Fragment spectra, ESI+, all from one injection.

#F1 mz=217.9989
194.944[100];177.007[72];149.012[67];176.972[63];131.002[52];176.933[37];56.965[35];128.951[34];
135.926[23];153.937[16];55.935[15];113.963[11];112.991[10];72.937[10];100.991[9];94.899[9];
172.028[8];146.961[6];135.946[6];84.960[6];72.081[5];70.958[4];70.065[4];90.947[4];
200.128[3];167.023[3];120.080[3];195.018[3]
Reads as iron adduct ion (FeC5H10N2O4+). Retention 386 s.

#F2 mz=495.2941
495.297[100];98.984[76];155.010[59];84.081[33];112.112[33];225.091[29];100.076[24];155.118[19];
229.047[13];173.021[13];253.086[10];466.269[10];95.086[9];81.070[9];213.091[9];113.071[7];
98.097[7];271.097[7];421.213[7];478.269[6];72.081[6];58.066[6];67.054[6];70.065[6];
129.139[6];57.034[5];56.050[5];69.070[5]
Likely formula C28H38N4O4 ([M+H]+, ion C28H39N4O4+). Retention 204 s.
Annotated peaks: 495.297: C28H39N4O4+ (precursor); 478.269: C28H36N3O4+ loss of NH3; 466.269: C27H36N3O4+ loss of CH3N; 421.213: C25H29N2O4+ loss of C3H10N2; 271.097: C16H15O4+; 253.086: C16H13O3+; 225.091: C15H13O2+; 213.091: C14H13O2+; 155.118: C8H15N2O+; 129.139: C7H17N2+; 113.071: C5H9N2O+; 112.112: C7H14N+; 100.076: C5H10NO+; 98.097: C6H12N+; 95.086: C7H11+; 84.081: C5H10N+; 81.070: C6H9+; 72.081: C4H10N+; 70.065: C4H8N+; 69.070: C5H9+; 67.054: C5H7+; 58.066: C3H8N+; 57.034: C3H5O+; 56.050: C3H6N+
Candidates for C28H38N4O4 [M+H]+, with the chance of each: 0.17 O=C1CC2NCCCNCCCCN(CCCN1)C(=O)CCc1ccc(O)c(c1)Oc1ccc2cc1 (in silico); 0.03 O=C1CC2NCCCNCCCCN(CCCN1)C(=O)C(Cc1ccc(O)cc1)c1cc2ccc1O (in silico); 0.80 other

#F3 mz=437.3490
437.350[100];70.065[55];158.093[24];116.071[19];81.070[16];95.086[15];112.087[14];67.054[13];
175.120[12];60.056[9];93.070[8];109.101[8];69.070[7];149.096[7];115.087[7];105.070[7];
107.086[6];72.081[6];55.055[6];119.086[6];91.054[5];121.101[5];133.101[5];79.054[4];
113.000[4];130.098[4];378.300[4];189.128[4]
A weak lead: FA 18:2 amide of arginine, C24H44N4O3, [M+H]+. Retention 174 s.
Annotated peaks: 437.350: C24H45N4O3+ (precursor); 378.300: C23H40NO3+ loss of CH5N3; 189.128: C13H17O+; 175.120: C6H15N4O2+; 158.093: C6H12N3O2+; 149.096: C10H13O+; 133.101: C10H13+; 130.098: C5H12N3O+; 121.101: C9H13+; 119.086: C9H11+; 116.071: C5H10NO2+; 115.087: C5H11N2O+; 112.087: C5H10N3+; 109.101: C8H13+; 107.086: C8H11+; 105.070: C8H9+; 95.086: C7H11+; 93.070: C7H9+; 91.054: C7H7+; 81.070: C6H9+; 79.054: C6H7+; 72.081: C4H10N+; 70.065: C4H8N+; 69.070: C5H9+; 67.054: C5H7+; 55.055: C4H7+

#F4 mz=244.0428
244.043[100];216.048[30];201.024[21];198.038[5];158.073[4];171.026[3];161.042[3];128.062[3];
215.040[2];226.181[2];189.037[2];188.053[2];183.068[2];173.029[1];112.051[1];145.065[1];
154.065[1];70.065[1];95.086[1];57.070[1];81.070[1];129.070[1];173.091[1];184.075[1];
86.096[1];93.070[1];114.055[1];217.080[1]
Likely formula C13H9NO2S ([M+H]+, ion C13H10NO2S+). Retention 173 s.
Annotated peaks: 244.043: C13H10NO2S+ (precursor); 216.048: C12H10NOS+ loss of CO; 201.024: C11H7NOS+•; 198.038: C12H8NS+ loss of CH2O2; 189.037: C11H9OS+ loss of C2HNO; 188.053: C11H10NS+ loss of C2O2; 171.026: C11H7S+ loss of C2H3NO2; 161.042: C10H9S+ loss of C3HNO2; 158.073: C11H10O+•; 154.065: C11H8N+ loss of C2H2O2S; 145.065: C10H9O+ loss of C3HNOS

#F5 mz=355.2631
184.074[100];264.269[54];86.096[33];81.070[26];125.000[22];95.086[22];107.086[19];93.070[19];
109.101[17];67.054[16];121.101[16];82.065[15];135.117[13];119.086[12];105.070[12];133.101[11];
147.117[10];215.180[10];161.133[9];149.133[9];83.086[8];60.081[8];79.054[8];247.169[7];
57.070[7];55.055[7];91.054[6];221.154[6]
Fragments with one fitting formula: 161.133 C12H17+, 149.133 C11H17+, 147.117 C11H15+, 135.117 C10H15+, 133.101 C10H13+, 121.101 C9H13+, 119.086 C9H11+, 109.101 C8H13+, 107.086 C8H11+, 105.070 C8H9+, 95.086 C7H11+, 93.070 C7H9+, 91.054 C7H7+, 86.096 C5H12N+, 83.086 C6H11+, 82.065 C5H8N+, 81.070 C6H9+, 79.054 C6H7+, 67.054 C5H7+, 60.081 C3H10N+, 57.070 C4H9+, 55.055 C4H7+. Retention 223 s.

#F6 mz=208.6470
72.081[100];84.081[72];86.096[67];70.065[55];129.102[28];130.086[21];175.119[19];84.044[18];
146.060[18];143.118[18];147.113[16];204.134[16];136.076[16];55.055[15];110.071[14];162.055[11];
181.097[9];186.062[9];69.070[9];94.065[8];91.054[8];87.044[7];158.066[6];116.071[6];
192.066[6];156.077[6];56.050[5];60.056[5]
No annotation. Retention 37 s.

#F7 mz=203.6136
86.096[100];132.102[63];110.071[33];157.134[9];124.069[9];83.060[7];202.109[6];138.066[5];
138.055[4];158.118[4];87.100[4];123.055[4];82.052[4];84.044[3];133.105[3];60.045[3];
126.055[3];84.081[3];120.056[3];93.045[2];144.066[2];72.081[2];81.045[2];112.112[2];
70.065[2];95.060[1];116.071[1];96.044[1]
Not annotated. Retention 57 s.

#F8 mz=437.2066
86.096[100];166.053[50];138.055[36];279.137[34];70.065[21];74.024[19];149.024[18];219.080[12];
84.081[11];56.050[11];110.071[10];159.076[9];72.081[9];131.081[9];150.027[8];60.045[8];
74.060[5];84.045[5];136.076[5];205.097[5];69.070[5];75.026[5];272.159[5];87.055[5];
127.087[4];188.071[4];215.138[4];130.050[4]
Formula candidates: C17H33N4O7S+ (100% of fragment height). Fragments with one fitting formula: 159.076 C6H11N2O3+, 138.055 C7H8NO2+, 136.076 C8H10NO+, 131.081 C5H11N2O2+, 110.071 C5H8N3+, 86.096 C5H12N+, 84.081 C5H10N+, 84.045 C4H6NO+, 74.060 C3H8NO+, 74.024 C2H4NO2+, 72.081 C4H10N+, 70.065 C4H8N+, 60.045 C2H6NO+, 56.050 C3H6N+. Commonly read as 86.096 (leucine or isoleucine immonium), 70.065 (proline immonium), though other structures fit. Retention 71 s.

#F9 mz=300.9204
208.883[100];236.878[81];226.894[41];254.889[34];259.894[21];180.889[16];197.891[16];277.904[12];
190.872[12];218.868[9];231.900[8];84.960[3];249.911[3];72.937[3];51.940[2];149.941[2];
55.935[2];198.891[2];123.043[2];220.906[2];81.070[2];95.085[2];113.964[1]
Reads as inorganic or metal-containing ion. Retention 380 s.

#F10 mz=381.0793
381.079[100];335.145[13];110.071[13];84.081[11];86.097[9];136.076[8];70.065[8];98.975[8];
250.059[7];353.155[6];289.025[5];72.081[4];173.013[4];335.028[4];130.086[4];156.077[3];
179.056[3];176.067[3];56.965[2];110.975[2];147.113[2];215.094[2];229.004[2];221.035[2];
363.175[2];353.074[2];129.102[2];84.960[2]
Fragments with one fitting formula: 156.077 C6H10N3O2+, 147.113 C6H15N2O2+, 136.076 C8H10NO+, 130.086 C6H12NO2+, 129.102 C6H13N2O+, 110.071 C5H8N3+, 86.097 C5H12N+, 84.081 C5H10N+, 72.081 C4H10N+, 70.065 C4H8N+. Commonly read as 136.076 (tyrosine immonium), 110.071 (histidine immonium), 86.097 (leucine or isoleucine immonium), though other structures fit. Retention 23 s.

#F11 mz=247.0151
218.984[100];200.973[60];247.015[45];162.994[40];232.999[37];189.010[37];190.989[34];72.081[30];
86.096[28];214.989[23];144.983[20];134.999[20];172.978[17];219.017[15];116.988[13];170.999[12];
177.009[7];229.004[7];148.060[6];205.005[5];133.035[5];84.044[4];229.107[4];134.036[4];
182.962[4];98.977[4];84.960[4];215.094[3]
Formula candidates: C6H12KN2O4S+ (93% of fragment height). Losses from the precursor: C2H4 to 218.984, CH4O to 214.989, C2H6O to 200.973. Retention 20 s.

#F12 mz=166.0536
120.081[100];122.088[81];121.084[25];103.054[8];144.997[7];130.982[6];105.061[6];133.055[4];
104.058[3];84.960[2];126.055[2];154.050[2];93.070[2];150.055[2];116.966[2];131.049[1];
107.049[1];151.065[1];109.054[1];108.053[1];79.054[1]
Tentative composition C5H12NO3S+. This spectrum alone may not be enough to confirm it. Much of the strong signal is not assigned to this ion. Retention 41 s.

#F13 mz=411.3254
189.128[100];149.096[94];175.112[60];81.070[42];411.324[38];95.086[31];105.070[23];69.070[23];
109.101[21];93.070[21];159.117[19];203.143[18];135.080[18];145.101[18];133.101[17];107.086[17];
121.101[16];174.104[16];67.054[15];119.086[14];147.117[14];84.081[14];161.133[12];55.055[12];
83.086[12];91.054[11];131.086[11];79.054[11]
Fragments with one fitting formula: 161.133 C12H17+, 159.117 C12H15+, 149.096 C10H13O+, 147.117 C11H15+, 145.101 C11H13+, 135.080 C9H11O+, 133.101 C10H13+, 131.086 C10H11+, 121.101 C9H13+, 119.086 C9H11+, 109.101 C8H13+, 107.086 C8H11+, 105.070 C8H9+, 95.086 C7H11+, 93.070 C7H9+, 91.054 C7H7+, 84.081 C5H10N+, 83.086 C6H11+, 81.070 C6H9+, 79.054 C6H7+, 69.070 C5H9+, 67.054 C5H7+, 55.055 C4H7+. Retention 180 s.

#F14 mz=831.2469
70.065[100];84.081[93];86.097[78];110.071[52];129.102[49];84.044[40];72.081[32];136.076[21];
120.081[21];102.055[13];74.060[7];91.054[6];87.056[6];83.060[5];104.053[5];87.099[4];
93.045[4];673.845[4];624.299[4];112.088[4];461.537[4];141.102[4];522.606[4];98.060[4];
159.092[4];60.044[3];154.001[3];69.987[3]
Fragments with one fitting formula: 136.076 C8H10NO+, 129.102 C6H13N2O+, 120.081 C8H10N+, 110.071 C5H8N3+, 102.055 C4H8NO2+, 91.054 C7H7+, 87.056 C3H7N2O+, 86.097 C5H12N+, 84.081 C5H10N+, 84.044 C4H6NO+, 83.060 C4H7N2+, 74.060 C3H8NO+, 72.081 C4H10N+, 70.065 C4H8N+. Commonly read as 136.076 (tyrosine immonium), 120.081 (phenylalanine immonium), 110.071 (histidine immonium), though other structures fit. Retention 371 s.

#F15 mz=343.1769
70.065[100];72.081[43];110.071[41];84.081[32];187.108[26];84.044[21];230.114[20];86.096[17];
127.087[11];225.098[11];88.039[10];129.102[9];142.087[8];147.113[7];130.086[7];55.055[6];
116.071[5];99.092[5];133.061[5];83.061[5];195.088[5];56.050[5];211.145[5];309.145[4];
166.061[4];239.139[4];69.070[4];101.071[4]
Formula candidates: C18H23N4O3+ (94% of fragment height). Fragments with one fitting formula: 147.113 C6H15N2O2+, 142.087 C7H12NO2+, 130.086 C6H12NO2+, 129.102 C6H13N2O+, 127.087 C6H11N2O+, 110.071 C5H8N3+, 88.039 C3H6NO2+, 86.096 C5H12N+, 84.081 C5H10N+, 84.044 C4H6NO+, 72.081 C4H10N+, 70.065 C4H8N+, 55.055 C4H7+. Commonly read as 110.071 (histidine immonium), 86.096 (leucine or isoleucine immonium), 84.081 (lysine or pipecolate immonium), though other structures fit. Retention 85 s.

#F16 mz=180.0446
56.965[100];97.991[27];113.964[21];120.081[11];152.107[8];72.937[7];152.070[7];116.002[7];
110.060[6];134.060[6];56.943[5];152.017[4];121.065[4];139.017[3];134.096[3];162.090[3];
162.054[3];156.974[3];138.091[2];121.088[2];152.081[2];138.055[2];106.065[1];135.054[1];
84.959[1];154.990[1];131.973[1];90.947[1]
Reads as calcium adduct ion (CaC6H10N3O+). Retention 361 s.

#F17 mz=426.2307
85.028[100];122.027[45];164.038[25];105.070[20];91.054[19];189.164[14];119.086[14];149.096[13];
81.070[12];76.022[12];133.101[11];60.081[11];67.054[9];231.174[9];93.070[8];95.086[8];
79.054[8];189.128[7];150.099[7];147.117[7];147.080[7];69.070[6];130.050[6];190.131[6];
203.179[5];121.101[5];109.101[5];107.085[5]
Formula candidates: C22H36NO5S+ (97% of fragment height). Assuming C22H36NO5S+: assigned ions: 231.174 C16H23O+, 203.179 C15H23+, 189.164 C14H21+, 189.128 C13H17O+, 164.038 C5H10NO3S+, 149.096 C10H13O+, 147.117 C11H15+, 147.080 C10H11O+, 133.101 C10H13+, 130.050 C5H8NO3+, 122.027 C3H8NO2S+, 121.101 C9H13+, 119.086 C9H11+, 109.101 C8H13+, 107.085 C8H11+, 105.070 C8H9+, 95.086 C7H11+, 93.070 C7H9+, 91.054 C7H7+, 85.028 C4H5O2+, 81.070 C6H9+, 79.054 C6H7+, 76.022 C2H6NS+, 69.070 C5H9+, 67.054 C5H7+, 60.081 C3H10N+. Retention 180 s.

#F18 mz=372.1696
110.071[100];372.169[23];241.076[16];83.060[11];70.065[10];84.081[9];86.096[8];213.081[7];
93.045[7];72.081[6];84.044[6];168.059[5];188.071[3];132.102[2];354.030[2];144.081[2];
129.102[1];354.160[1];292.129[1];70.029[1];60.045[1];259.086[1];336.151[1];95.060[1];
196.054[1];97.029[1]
[M+H]+ of C15H25N5O4S; a weak lead is CC(C)CC(NC(=O)C(CS)NC(=O)C(N)Cc1cnc[nH]1)C(=O)O or something close to it. Retention 84 s.
Annotated peaks: 372.169: C15H26N5O4S+ (precursor); 241.076: C9H13N4O2S+; 213.081: C8H13N4OS+; 168.059: C7H10N3S+; 110.071: C5H8N3+; 93.045: C5H5N2+; 86.096: C5H12N+; 84.081: C5H10N+; 84.044: C4H6NO+; 83.060: C4H7N2+; 72.081: C4H10N+; 70.065: C4H8N+
Candidates for C15H25N5O4S [M+H]+, with the chance of each: 0.18 CCC(C)C(NC(=O)C(CS)NC(=O)C(N)Cc1cnc[nH]1)C(=O)O; 0.05 CC(C)CC(NC(=O)C(CS)NC(=O)C(N)Cc1cnc[nH]1)C(=O)O; 0.77 other

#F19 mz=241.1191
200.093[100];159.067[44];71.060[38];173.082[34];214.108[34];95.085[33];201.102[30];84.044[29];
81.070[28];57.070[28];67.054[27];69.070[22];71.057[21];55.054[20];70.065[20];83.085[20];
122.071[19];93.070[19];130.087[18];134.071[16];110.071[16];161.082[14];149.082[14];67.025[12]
Tentative composition C12H13N6+. This scan alone may not settle the call. Retention 315 s.
Annotated peaks: 214.108: C11H12N5+ loss of HCN; 201.102: C10H11N5+•; 200.093: C10H10N5+ loss of C2H3N; 173.082: C9H9N4+ loss of C3H4N2; 161.082: C8H9N4+ loss of C4H4N2; 159.067: C8H7N4+ loss of C4H6N2; 149.082: C7H9N4+ loss of C5H4N2; 134.071: C7H8N3+; 122.071: C6H8N3+; 110.071: C5H8N3+; 93.070: C7H9+; 81.070: C6H9+; 71.060: C3H7N2+; 70.065: C4H8N+; 69.070: C5H9+; 67.054: C5H7+; 57.070: C4H9+; 55.054: C4H7+

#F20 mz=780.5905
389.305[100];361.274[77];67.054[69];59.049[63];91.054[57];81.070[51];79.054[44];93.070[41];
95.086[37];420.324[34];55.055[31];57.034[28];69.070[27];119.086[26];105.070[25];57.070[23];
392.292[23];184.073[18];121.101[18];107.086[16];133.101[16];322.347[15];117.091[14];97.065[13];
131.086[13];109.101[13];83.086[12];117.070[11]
Ion formula C45H83NO7P+; adduct and structure open. Likely class: Glycerophospholipids. This scan alone may not settle the call. Retention 269 s.
Annotated peaks: 420.324: C22H47NO4P+; 392.292: C20H43NO4P+; 389.305: C25H41O3+; 361.274: C23H37O3+; 322.347: C22H44N+; 184.073: C5H15NO4P+; 133.101: C10H13+; 131.086: C10H11+; 121.101: C9H13+; 119.086: C9H11+; 117.091: C6H13O2+; 117.070: C9H9+; 109.101: C8H13+; 107.086: C8H11+; 105.070: C8H9+; 97.065: C6H9O+; 95.086: C7H11+; 93.070: C7H9+; 91.054: C7H7+; 83.086: C6H11+; 81.070: C6H9+; 79.054: C6H7+; 69.070: C5H9+; 67.054: C5H7+; 59.049: C3H7O+; 57.070: C4H9+; 57.034: C3H5O+; 55.055: C4H7+

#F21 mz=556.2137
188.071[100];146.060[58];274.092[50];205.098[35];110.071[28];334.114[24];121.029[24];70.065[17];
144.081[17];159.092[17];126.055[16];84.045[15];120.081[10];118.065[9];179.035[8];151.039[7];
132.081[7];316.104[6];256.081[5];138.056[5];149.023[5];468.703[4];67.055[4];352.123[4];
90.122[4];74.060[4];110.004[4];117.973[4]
Formula candidates: C24H34N3O12+ (97% of fragment height). Fragments with one fitting formula: 159.092 C10H11N2+, 144.081 C10H10N+, 132.081 C9H10N+, 126.055 C6H8NO2+, 120.081 C8H10N+, 118.065 C8H8N+, 110.071 C5H8N3+, 84.045 C4H6NO+, 70.065 C4H8N+. Commonly read as 159.092 (tryptophan immonium), 110.071 (histidine immonium), 84.045 (glutamate or glutamine fragment), though other structures fit. Retention 90 s.

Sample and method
Organism: Mus musculus
Acquired on: Q Exactive
Preparation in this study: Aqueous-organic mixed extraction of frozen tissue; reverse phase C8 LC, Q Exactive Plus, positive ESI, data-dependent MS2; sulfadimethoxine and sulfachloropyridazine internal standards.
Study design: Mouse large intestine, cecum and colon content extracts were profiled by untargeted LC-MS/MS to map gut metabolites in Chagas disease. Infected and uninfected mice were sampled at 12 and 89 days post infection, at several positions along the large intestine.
Treatment: uninfected control
Material: colon contents
Time: 89 days post infection
Method: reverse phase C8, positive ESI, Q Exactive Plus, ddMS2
Dataset: Mice GIMap Large-Intestine Positive
Repository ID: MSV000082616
